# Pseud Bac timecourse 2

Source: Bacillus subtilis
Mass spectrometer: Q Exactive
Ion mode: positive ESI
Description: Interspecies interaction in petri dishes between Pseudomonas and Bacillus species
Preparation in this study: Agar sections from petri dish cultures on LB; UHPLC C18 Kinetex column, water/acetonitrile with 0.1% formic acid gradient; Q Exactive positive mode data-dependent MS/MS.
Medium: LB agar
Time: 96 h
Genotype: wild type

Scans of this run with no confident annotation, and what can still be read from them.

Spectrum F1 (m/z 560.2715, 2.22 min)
245.1126	100 "C10H17N2O5+"
141.1023	35 "C7H13N2O+"
169.0973	34 "C8H13N2O2+"
120.0808	30 "C8H10N+"
560.2719	20 "C27H38N5O8+ precursor"
217.0821	15 "C8H13N2O5+"
392.1823	14 "C19H26N3O6+ (C8H12N2O2 lost)"
245.0775	14 "C9H13N2O6+"
86.0966	12 "C5H12N+"
316.1663	9 "C17H22N3O3+"
217.1337	9 "C13H17N2O+"
157.1333	8 "C8H17N2O+"
148.0600	5 "C5H10NO4+"
376.1718	4
185.1285	3
130.0500	3
199.0710	3
Interpretation: Likely CC(N)C(=O)N1CCCC1C(=O)NC(Cc1ccccc1)C(=O)N1CCCC1C(=O)NC(CCC(=O)O)C(=O)O or a close isomer (C27H37N5O8, [M+H]+).
Ranked candidates for C27H37N5O8 [M+H]+: CC(N)C(=O)N1CCCC1C(=O)NC(Cc1ccccc1)C(=O)N1CCCC1C(=O)NC(CCC(=O)O)C(=O)O 0.74; none of these 0.26

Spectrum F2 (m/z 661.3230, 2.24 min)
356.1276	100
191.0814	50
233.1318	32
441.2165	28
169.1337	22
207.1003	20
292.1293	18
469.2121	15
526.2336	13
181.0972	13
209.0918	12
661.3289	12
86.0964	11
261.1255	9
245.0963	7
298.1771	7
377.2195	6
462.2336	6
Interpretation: Small ions: 169.1337 C9H17N2O+, 86.0964 C5H12N+. Tentative formulas, best first: C36H45N4O8+ (score 0.18, explains 94%). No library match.

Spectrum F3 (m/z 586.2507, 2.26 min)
169.1336	100 "C9H17N2O+"
197.1284	40 "C10H17N2O2+"
346.1799	29
338.1343	21
409.2074	13
84.0446	9 "C4H6NO+"
437.2026	8
328.2225	8 "C16H30N3O4+"
255.0973	6 "C11H15N2O5+"
86.0965	4
241.0823	3
249.1271	3
Interpretation: Best ion formula, uncertain: C23H41N5NaO9S+. This ion alone may not settle the call.

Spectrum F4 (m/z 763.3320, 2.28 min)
244.1658	100 "C11H22N3O3+"
212.0555	95 "C9H10NO5+"
763.3326	94 "C35H51N6O11S+ precursor"
699.3360	55
129.1022	44 "C6H13N2O+"
276.0533	41 "C10H14NO6S+"
147.1129	36 "C6H15N2O2+"
345.1125	35
84.0810	32 "C5H10N+"
217.1339	29 "C13H17N2O+"
184.0602	28 "C8H10NO4+"
226.1552	27 "C11H20N3O2+"
373.1077	19
428.1822	17
309.1091	16
130.0864	13 "C6H12NO2+"
101.1074	10 "C5H13N2+"
166.0500	7 "C8H8NO3+"
Interpretation: Best ion formula, uncertain: C35H51N6O11S+.

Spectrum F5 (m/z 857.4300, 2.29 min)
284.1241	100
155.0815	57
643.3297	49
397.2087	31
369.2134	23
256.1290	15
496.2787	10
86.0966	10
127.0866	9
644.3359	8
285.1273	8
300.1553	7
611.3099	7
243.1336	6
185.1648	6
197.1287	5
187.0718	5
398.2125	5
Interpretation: Small ions: 155.0815 C7H11N2O2+, 127.0866 C6H11N2O+, 86.0966 C5H12N+. Formula: undetermined. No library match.

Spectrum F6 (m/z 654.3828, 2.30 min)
427.2550	100 "C20H35N4O6+"
183.1491	22 "C10H19N2O+"
86.0965	18 "C5H12N+"
211.1440	17 "C11H19N2O2+"
200.1392	15 "C9H18N3O2+"
330.2020	13 "C15H28N3O5+"
308.1962	10 "C16H26N3O3+"
126.0549	7 "C6H8NO2+"
195.1127	6 "C10H15N2O2+"
98.0600	5 "C5H8NO+"
312.1914	5 "C15H26N3O4+"
228.1342	5 "C10H18N3O3+"
233.1495	4
325.1871	4
167.1178	3
326.2068	3
Interpretation: [M+H]+ of C30H51N7O9; a weak lead is CCC(C)C(NC(=O)C(N)CC(N)=O)C(=O)N1CCCC1C(=O)N1CCCC1C(=O)NC(CC(C)C)C(=O)NC(C(=O)O)C(C)O or something close to it. Class: Polypeptides.
Ranked candidates for C30H51N7O9 [M+H]+: CCC(C)C(NC(=O)C(N)CC(N)=O)C(=O)N1CCCC1C(=O)N1CCCC1C(=O)NC(CC(C)C)C(=O)NC(C(=O)O)C(C)O 0.51; CC(C)CC(NC(=O)C1CCCN1C(=O)C1CCCN1C(=O)C(CC(C)C)NC(=O)C(N)CC(N)=O)C(=O)NC(C(=O)O)C(C)O 0.06; CCC(C)C(NC(=O)C1CCCN1C(=O)C1CCCN1C(=O)C(NC(=O)C(N)CC(N)=O)C(C)CC)C(=O)NC(C(=O)O)C(C)O (in silico) 0.03; none of these 0.40

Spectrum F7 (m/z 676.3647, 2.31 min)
676.3649	100 "C30H51N7NaO9+ precursor"
529.3113	19
575.3171	16
462.2324	13
614.3636	12 "C29H49N7NaO6+ (CH2O3 lost)"
659.3368	5 "C30H48N6NaO9+ (NH3 lost)"
302.1837	4
387.2369	4
658.3516	3 "C30H49N7NaO8+ (H2O lost)"
512.2831	3
558.2874	3
348.1909	3
557.3061	3
365.1796	2
449.2378	2
222.1220	2 "C9H17N3NaO2+"
632.3367	2 "C28H47N7NaO8+ (C2H4O lost)"
445.2058	2
Interpretation: [M+Na]+ of C30H51N7O9; a weak lead is CCC(C)C(NC(=O)C(N)CC(N)=O)C(=O)N1CCCC1C(=O)N1CCCC1C(=O)NC(CC(C)C)C(=O)NC(C(=O)O)C(C)O or something close to it. Class: Polypeptides.
Ranked candidates for C30H51N7O9 [M+Na]+: CCC(C)C(NC(=O)C(N)CC(N)=O)C(=O)N1CCCC1C(=O)N1CCCC1C(=O)NC(CC(C)C)C(=O)NC(C(=O)O)C(C)O 0.53; CC(C)CC(NC(=O)C1CCCN1C(=O)C1CCCN1C(=O)C(CC(C)C)NC(=O)C(N)CC(N)=O)C(=O)NC(C(=O)O)C(C)O 0.07; none of these 0.40

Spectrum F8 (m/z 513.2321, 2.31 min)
513.2319	100 "C24H34N4NaO7+ precursor"
285.1207	41
366.1638	30 "C15H25N3NaO6+ (C9H9NO lost)"
269.1107	28 "C10H18N2NaO5+"
188.0681	15 "C9H11NNaO2+"
180.0268	11 "C6H7NNaO4+"
234.0740	7 "C10H13NNaO4+"
138.0526	6 "C5H9NNaO2+"
251.1005	5 "C10H16N2NaO4+"
170.0426	3 "C5H9NNaO4+"
277.0795	1
398.1435	1
303.1213	1
Interpretation: Best ion formula, uncertain: C24H34N4NaO7+.
Ranked candidates for C24H34N4O7 [M+Na]+: CC(C)C(N)C(=O)NC(CCC(=O)O)C(=O)N1CCCC1C(=O)NC(Cc1ccccc1)C(=O)O (in silico) 0.20; none of these 0.80

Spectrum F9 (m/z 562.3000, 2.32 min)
229.1548	100 "C11H21N2O3+"
104.0529	27
415.2684	23 "C18H40KN4O4+ (C8H5NO2 lost)"
461.2738	22
500.3204	14
348.1894	12
185.0922	12 "C8H13N2O3+"
360.1955	8
203.1025	5 "C8H15N2O4+"
316.1327	5 "C16H23KNO3+"
175.1078	4 "C7H15N2O3+"
130.0863	4
544.3126	4
141.0657	4
251.1371	3
Interpretation: Ion C26H45KN5O6+, likely [M+K]+ of C26H45N5O6; structure open. Class: Polypeptides. This ion alone may not settle the call.

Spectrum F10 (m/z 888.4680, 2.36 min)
545.2930	100
181.0972	92 "C9H13N2O2+"
86.0966	73 "C5H12N+"
199.1076	60 "C9H15N2O3+"
231.0977	59 "C9H15N2O5+"
171.1127	34 "C8H15N2O2+"
203.1026	32 "C8H15N2O4+"
294.1808	28 "C15H24N3O3+"
426.2324	22
217.0824	21
187.1443	20 "C9H19N2O2+"
312.1906	18
216.0986	17
344.1833	12
197.1292	12 "C10H17N2O2+"
329.1823	12
655.3671	11
524.2729	11
Interpretation: Ion C38H66N9O15+, likely [M+H]+ of C38H65N9O15; structure open. Class: Polypeptides.

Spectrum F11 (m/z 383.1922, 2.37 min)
109.0761	100 "C6H9N2+"
211.1077	86 "C10H15N2O3+ (C7H12N2O3 lost)"
356.1814	75 "C16H26N3O6+ (HCN lost)"
253.0671	54
239.1037	43 "C11H15N2O4+ (C6H12N2O2 lost)"
365.1187	28
183.1127	24 "C9H15N2O2+"
180.0386	23
259.1290	11 "C11H19N2O5+ (C6H8N2O lost)"
165.0034	10
266.1128	9 "C12H16N3O4+ (C5H11NO2 lost)"
238.1179	9 "C11H16N3O3+ (C6H11NO3 lost)"
147.0591	9
130.0865	9 "C6H12NO2+"
286.1247	7
292.0897	7
119.8703	6
85.9934	5
Interpretation: Best ion formula, uncertain: C17H27N4O6+.

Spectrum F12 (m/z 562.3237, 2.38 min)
562.3215	100 "C26H45N5NaO7+ precursor"
229.1547	41 "C11H21N2O3+"
415.2682	26
461.2729	22 "C22H38N4NaO5+ (C4H7NO2 lost)"
348.1894	14
500.3198	14 "C25H43N5NaO4+ (CH2O3 lost)"
104.0528	12
185.0923	7 "C8H13N2O3+"
544.3115	5 "C26H43N5NaO6+ (H2O lost)"
443.2643	4
251.1370	3 "C11H20N2NaO3+"
360.1954	3 "C24H26NO2+"
86.0965	3 "C5H12N+"
203.1026	3 "C8H15N2O4+"
316.1329	3
518.2959	2
175.1080	2 "C7H15N2O3+"
138.0526	2 "C5H9NNaO2+"
Interpretation: [M+Na]+ of C26H45N5O7; a weak lead is CCC(C)C(N)C(=O)N1CCCC1C(=O)N1CCCC1C(=O)NC(CC(C)C)C(=O)NC(C(=O)O)C(C)O or something close to it. Class: Polypeptides.
Ranked candidates for C26H45N5O7 [M+Na]+: CCC(C)C(N)C(=O)N1CCCC1C(=O)N1CCCC1C(=O)NC(CC(C)C)C(=O)NC(C(=O)O)C(C)O 0.26; CCC(C)C(N)C(=O)N1CCCC1C(=O)N1CCCC1C(=O)NC(C(=O)NC(C(=O)O)C(C)O)C(C)CC (in silico) 0.05; CC(C)CC(N)C(=O)N1CCCC1C(=O)N1CCCC1C(=O)NC(CC(C)C)C(=O)NC(C(=O)O)C(C)O (in silico) 0.03; CCC(C)C(NC(=O)C1CCCN1C(=O)C1CCCN1C(=O)C(N)CC(C)C)C(=O)NC(C(=O)O)C(C)O (in silico) 0.03; none of these 0.63

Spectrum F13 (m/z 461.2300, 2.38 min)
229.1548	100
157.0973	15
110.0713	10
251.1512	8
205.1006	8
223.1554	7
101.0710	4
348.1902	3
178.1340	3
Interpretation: Small ions: 157.0973 C7H13N2O2+, 110.0713 C5H8N3+. Tentative formulas, best first: C25H29N6O3+ (score 0.26, explains 97%). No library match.

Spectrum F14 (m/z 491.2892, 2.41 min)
344.1818	100 "C15H26N3O6+ (C10H13N lost)"
227.1027	100 "C10H15N2O4+"
120.0808	89 "C8H10N+"
229.1544	89 "C11H21N2O3+"
199.1077	86 "C9H15N2O3+"
217.1337	76 "C13H17N2O+"
229.1188	73 "C10H17N2O4+"
245.1300	55
183.1129	37 "C9H15N2O2+"
374.1711	31 "C19H24N3O5+ (C6H15NO lost)"
136.0756	16 "C8H10NO+"
102.0550	14 "C4H8NO2+"
118.0862	11 "C5H12NO2+"
247.1287	10 "C10H19N2O5+"
326.1706	10 "C15H24N3O5+ (C10H15NO lost)"
263.1389	9 "C14H19N2O3+"
235.1434	8 "C13H19N2O2+"
392.1813	8 "C19H26N3O6+ (C6H13N lost)"
Interpretation: Best ion formula, uncertain: C25H39N4O6+.

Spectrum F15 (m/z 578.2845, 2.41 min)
120.0808	100 "C8H10N+"
350.1348	45 "C16H20N3O6+"
435.2232	28 "C21H31N4O6+ (C6H9NO3 lost)"
332.1238	27 "C16H18N3O5+"
86.0965	21 "C5H12N+"
201.1235	19 "C9H17N2O3+"
116.0707	16 "C5H10NO2+"
217.0975	13 "C12H13N2O2+"
207.1129	8 "C11H15N2O2+"
463.2194	8 "C22H31N4O7+ (C5H9NO2 lost)"
235.1074	6 "C12H15N2O3+"
110.0713	6 "C5H8N3+"
316.1513	6 "C13H22N3O6+"
252.1535	5
211.1445	4 "C11H19N2O2+"
251.1502	4
223.1554	4
212.1478	4
Interpretation: Best ion formula, uncertain: C27H40N5O9+. This spectrum alone may not be enough to confirm it.

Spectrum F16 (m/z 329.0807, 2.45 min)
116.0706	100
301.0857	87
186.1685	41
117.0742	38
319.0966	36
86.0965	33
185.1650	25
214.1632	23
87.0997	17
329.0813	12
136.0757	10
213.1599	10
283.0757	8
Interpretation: Mass differences fit CO to 301.0857. Small ions: 136.0757 C8H10NO+, 116.0706 C5H10NO2+, 86.0965 C5H12N+. Commonly read as 86.0965 (leucine or isoleucine immonium), though other structures fit. Formula: undetermined. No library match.

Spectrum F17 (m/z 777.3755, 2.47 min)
777.3763	100 "C33H54N8NaO12+ precursor"
575.3173	40
462.2325	27
365.1779	15
664.2923	9
319.1746	8
349.1469	7
348.1572	7
347.1709	4
252.0955	4 "C9H15N3NaO4+"
521.2339	2
270.1765	2 "C8H24N5O5+"
147.0751	2
304.1618	2 "C11H22N5O5+"
235.0693	2
138.0272	2 "C3H5N3NaO2+"
227.0939	2
147.8687	2
Interpretation: Ion C33H54N8NaO12+, likely [M+Na]+ of C33H54N8O12; structure open.

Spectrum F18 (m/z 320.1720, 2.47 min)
204.1245	100 "C10H14N5+ (C5H8O3 lost)"
136.0618	52 "C5H6N5+ (C10H16O3 lost)"
148.0618	21 "C6H6N5+ (C9H16O3 lost)"
320.1713	15 "C15H22N5O3+ precursor"
117.0546	6 "C5H9O3+"
99.0439	3
Interpretation: Ion C15H22N5O3+, likely [M+H]+ of C15H21N5O3; structure open.
Ranked candidates for C15H21N5O3 [M+H]+: CC(C)=CCNc1ncnc2c1ncn2C1CC(O)C(CO)O1 0.30; 5  -Deoxy-deoxyzeatin riboside, CC(C)=CCNc1ncnc2c1ncn2C1OC(C)C(O)C1O 0.04; none of these 0.66

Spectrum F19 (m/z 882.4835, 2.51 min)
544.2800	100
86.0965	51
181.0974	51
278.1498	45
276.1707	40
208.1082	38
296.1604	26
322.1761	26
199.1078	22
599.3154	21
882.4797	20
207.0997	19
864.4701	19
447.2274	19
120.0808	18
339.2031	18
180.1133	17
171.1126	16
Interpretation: Small ions: 120.0808 C8H10N+, 86.0965 C5H12N+. Commonly read as 120.0808 (phenylalanine immonium), 86.0965 (leucine or isoleucine immonium), though other structures fit. Formula: undetermined. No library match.

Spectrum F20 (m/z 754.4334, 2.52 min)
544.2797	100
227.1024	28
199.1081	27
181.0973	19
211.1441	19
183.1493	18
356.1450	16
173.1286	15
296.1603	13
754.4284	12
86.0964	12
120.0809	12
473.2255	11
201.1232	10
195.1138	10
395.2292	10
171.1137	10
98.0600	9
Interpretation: Small ions: 173.1286 C8H17N2O2+, 120.0809 C8H10N+, 98.0600 C5H8NO+, 86.0964 C5H12N+. Formula: undetermined. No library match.

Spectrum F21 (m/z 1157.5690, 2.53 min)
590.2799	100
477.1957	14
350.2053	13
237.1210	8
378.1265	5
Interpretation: Best ion formula, uncertain: C52H82N10NaO18+. Much of the strong signal is not assigned to this ion.

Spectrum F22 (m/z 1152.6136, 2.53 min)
169.1336	100 "C9H17N2O+"
328.2228	74 "C16H30N3O4+"
437.2031	44
197.1284	37 "C10H17N2O2+"
568.3000	27
338.1352	23
409.2065	22
Interpretation: Best ion formula, uncertain: C52H86N11O18+. This ion alone may not settle the call.

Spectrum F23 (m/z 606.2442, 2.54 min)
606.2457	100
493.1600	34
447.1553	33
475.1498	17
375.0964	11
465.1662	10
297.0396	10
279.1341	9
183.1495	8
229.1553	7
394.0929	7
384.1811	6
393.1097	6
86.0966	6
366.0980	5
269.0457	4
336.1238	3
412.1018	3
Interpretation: Small ions: 86.0966 C5H12N+. Commonly read as 86.0966 (leucine or isoleucine immonium), though other structures fit. Tentative formulas, best first: C32H36N3O9+ (score 0.10, explains 97%). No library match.

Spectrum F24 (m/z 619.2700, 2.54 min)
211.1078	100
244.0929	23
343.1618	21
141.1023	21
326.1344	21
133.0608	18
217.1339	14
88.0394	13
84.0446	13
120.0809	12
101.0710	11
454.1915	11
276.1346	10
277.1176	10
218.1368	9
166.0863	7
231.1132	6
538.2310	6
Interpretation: Small ions: 141.1023 C7H13N2O+, 120.0809 C8H10N+, 101.0710 C4H9N2O+, 88.0394 C3H6NO2+, 84.0446 C4H6NO+. Formula: undetermined. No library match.

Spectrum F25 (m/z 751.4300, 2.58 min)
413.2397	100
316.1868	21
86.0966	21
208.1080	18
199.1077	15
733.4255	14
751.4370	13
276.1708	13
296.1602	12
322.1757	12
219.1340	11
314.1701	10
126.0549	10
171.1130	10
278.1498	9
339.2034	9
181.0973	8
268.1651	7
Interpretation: Small ions: 171.1130 C8H15N2O2+, 126.0549 C6H8NO2+, 86.0966 C5H12N+. Commonly read as 86.0966 (leucine or isoleucine immonium), though other structures fit. Formula: undetermined. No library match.
